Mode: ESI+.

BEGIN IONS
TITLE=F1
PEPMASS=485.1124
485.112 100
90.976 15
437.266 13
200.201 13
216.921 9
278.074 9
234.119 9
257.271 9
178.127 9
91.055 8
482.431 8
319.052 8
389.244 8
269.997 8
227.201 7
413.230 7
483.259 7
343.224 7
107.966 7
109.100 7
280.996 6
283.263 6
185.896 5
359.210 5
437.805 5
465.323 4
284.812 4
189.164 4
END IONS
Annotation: Ion formula probably C23H21F3N2NaO3S+. Another ion of the same compound would help confirm this. It comes off at 407 s.

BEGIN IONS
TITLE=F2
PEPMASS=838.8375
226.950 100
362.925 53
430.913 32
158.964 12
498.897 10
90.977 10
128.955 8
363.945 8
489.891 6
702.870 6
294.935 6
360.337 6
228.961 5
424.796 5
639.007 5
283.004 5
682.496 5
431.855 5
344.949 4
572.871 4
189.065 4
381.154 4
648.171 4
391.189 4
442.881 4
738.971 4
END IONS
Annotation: Probably not a sample metabolite as such: salt cluster ion, C12H12O24Na13+. (p = 0.71). It comes off at 409 s.

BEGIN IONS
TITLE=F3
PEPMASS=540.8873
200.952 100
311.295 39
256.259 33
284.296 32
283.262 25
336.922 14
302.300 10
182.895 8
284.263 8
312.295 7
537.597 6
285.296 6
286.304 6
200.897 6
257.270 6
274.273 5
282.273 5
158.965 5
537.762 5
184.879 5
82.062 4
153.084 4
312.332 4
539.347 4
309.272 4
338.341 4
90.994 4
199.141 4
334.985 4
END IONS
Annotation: Likely inorganic or metal-containing ion. This scan alone may not settle the call. (p = 0.52). It comes off at 410 s.

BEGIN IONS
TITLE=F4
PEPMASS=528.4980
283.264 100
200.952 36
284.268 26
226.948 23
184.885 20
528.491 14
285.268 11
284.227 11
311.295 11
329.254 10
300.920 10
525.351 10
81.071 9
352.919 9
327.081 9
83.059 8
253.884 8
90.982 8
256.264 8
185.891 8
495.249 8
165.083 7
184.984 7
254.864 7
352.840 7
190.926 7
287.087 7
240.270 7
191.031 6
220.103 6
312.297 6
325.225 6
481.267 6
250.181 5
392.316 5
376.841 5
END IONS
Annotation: Ion formula probably C32H66NO4+. It comes off at 408 s.

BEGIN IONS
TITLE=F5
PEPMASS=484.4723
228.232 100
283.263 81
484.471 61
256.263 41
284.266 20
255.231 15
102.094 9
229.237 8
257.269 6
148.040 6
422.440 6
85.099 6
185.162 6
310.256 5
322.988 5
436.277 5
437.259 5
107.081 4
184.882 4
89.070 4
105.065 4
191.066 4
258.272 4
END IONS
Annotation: Composition C30H62NO3+; not identified further. This scan alone may not settle the call. (p = 0.94). It comes off at 397 s.

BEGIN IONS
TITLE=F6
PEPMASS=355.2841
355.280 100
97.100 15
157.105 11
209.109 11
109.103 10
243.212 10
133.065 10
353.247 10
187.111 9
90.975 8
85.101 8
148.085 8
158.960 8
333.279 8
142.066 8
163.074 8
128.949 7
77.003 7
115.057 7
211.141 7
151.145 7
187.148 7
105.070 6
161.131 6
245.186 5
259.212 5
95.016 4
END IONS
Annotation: Ion formula probably C21H39O4+. It comes off at 400 s.

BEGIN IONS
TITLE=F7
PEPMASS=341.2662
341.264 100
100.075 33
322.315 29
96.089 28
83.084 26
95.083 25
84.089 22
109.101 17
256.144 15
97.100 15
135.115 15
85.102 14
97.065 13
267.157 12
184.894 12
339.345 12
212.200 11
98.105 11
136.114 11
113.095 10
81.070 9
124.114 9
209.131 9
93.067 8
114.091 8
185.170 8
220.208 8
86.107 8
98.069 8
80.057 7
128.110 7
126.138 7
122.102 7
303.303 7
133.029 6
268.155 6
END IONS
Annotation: Low-mass fragments fit 114.091 C6H12NO+, 109.101 C8H13+, 97.065 C6H9O+, 85.102 C6H13+, 81.070 C6H9+. It comes off at 401 s.

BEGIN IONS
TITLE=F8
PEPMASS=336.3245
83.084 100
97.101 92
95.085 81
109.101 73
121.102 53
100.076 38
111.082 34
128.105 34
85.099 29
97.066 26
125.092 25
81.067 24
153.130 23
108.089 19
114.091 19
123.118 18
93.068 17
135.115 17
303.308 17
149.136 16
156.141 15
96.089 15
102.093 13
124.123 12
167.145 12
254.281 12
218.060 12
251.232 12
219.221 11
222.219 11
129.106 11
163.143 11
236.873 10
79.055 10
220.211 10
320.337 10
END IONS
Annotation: Composition C22H42NO+; not identified further. This scan alone may not settle the call. It comes off at 406 s.

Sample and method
MS platform: maXis
Preparation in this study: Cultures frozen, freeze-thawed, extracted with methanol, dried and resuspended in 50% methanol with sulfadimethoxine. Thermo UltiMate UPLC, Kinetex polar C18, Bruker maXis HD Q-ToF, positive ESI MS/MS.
Extract: methanol
Run type: medium control
Time: 72 h anaerobic incubation
Strain: Coprobacillus sp. 8_2_54BFAA
Medium: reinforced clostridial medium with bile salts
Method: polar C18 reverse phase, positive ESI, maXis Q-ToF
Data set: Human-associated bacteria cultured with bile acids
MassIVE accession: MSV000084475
